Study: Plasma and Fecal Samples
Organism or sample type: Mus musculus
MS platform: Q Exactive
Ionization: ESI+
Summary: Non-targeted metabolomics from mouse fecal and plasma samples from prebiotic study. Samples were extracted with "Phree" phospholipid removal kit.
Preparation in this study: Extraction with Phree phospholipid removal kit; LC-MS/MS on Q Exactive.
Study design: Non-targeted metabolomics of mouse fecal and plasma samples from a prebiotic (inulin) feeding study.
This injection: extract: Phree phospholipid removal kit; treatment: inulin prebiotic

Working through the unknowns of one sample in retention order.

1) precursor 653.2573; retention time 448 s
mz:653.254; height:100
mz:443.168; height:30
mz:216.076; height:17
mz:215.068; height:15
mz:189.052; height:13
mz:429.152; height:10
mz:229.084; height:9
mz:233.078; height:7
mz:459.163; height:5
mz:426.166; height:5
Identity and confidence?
Ranked ion formulas (unconfirmed): C33H42NaO12+ 0.16.

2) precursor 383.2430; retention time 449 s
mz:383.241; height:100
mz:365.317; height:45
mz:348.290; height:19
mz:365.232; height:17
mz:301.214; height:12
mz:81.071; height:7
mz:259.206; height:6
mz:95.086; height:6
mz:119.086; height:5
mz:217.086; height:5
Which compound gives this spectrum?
Precursor loses H2O to 365.232. Fragments with one fitting formula: 119.086 C9H11+, 95.086 C7H11+, 81.071 C6H9+.

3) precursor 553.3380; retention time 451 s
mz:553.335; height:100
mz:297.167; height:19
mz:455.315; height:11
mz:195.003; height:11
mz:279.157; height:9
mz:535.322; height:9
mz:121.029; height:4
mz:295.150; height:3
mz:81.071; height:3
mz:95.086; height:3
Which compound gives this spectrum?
Fragments with one fitting formula: 95.086 C7H11+, 81.071 C6H9+.

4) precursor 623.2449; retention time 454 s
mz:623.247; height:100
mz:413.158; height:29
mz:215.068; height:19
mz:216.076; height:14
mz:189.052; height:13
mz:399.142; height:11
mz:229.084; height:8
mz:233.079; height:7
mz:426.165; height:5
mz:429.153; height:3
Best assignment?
Ranked ion formulas (unconfirmed): C32H40NaO11+ 0.09.

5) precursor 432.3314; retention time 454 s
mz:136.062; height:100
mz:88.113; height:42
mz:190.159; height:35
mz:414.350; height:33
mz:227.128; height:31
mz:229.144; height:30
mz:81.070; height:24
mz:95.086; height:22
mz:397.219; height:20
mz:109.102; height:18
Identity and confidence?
Fragments with one fitting formula: 136.062 C5H6N5+, 88.113 C5H14N+, 81.070 C6H9+.

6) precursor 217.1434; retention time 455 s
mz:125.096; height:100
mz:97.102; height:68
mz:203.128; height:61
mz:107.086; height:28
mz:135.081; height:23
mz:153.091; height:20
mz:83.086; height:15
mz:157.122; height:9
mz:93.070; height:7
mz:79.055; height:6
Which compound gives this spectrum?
Fragments: 203.128 C10H19O4+, 153.091 C9H13O2+, 135.081 C9H11O+, 125.096 C8H13O+, 107.086 C8H11+, 97.102 C7H13+. [M+H]+ of C11H20O4, probably Dimethyl azelate, COC(=O)CCCCCCCC(=O)OC. Estimated probability 0.71.
Possible structures for C11H20O4 [M+H]+ (probability): Dimethyl azelate, COC(=O)CCCCCCCC(=O)OC, p=0.71; 10-Methoxy-10-oxodecanoic acid, COC(=O)CCCCCCCCC(=O)O, p=0.04; not listed, p=0.25

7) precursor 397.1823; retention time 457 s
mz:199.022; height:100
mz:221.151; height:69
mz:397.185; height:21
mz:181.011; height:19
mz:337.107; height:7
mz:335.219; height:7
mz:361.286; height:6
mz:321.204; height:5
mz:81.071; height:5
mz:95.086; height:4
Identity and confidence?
Precursor loses C6H8O6 to 221.151. Ion formula probably C18H30NaO8+. This spectrum alone may not be enough to confirm it. Estimated probability 0.56.

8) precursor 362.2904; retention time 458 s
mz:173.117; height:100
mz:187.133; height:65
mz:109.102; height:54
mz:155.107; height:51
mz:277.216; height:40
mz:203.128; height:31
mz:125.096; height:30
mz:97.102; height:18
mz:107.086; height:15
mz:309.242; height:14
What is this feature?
Main product ions: 187.133 C10H19O3+, 173.117 C9H17O3+, 109.102 C8H13+. Ion C19H40NO5+, likely [M+NH4]+ of C19H36O5; structure open. Estimated probability 0.95.

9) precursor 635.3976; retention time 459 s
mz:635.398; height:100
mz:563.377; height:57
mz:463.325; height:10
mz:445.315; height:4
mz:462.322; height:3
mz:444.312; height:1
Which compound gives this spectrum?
Ion C30H60NaO12+, likely [M+Na]+ of C30H60O12; structure open. This ion alone may not settle the call. Estimated probability 0.90.

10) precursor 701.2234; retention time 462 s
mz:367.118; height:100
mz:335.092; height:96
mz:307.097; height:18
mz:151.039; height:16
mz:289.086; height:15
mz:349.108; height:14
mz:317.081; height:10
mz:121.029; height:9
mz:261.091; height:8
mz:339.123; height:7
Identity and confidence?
Ranked ion formulas (unconfirmed): C38H37O13+ 0.69. Top candidate: [M+H]+ of C38H36O13. Under C38H37O13+: fragment formulas: 367.118 C21H19O6+, 335.092 C20H15O5+, 307.097 C19H15O4+, 151.039 C8H7O3+.

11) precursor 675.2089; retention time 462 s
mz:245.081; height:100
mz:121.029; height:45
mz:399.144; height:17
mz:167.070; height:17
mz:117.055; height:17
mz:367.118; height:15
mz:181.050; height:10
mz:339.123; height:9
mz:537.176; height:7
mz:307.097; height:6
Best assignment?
Main product ions: 399.144 C22H23O7+, 245.081 C14H13O4+, 167.070 C9H11O3+, 121.029 C7H5O2+. Ion formula probably C36H35O13+. Estimated probability 0.61.

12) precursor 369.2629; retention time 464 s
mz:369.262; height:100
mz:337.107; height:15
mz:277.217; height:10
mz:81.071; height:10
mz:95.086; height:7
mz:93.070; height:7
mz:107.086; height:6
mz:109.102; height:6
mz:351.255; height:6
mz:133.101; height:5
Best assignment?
Fragments with one fitting formula: 95.086 C7H11+, 93.070 C7H9+, 81.071 C6H9+.

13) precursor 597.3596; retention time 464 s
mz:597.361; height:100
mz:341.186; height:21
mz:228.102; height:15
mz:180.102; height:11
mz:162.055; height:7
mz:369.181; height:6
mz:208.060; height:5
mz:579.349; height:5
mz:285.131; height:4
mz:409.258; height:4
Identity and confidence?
Precursor loses H2O to 579.349. Ion formula probably C30H54NaO10+. This scan alone may not settle the call.

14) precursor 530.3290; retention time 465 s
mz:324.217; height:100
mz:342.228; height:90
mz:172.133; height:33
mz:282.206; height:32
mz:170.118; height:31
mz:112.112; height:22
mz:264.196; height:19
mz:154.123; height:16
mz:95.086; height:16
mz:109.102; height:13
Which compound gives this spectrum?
Fragments with one fitting formula: 112.112 C7H14N+, 109.102 C8H13+, 95.086 C7H11+.

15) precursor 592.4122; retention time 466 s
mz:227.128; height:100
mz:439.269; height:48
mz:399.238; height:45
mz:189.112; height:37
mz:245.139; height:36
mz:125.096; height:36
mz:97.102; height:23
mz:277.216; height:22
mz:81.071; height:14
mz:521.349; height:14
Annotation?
Fragments with one fitting formula: 125.096 C8H13O+, 97.102 C7H13+, 81.071 C6H9+.
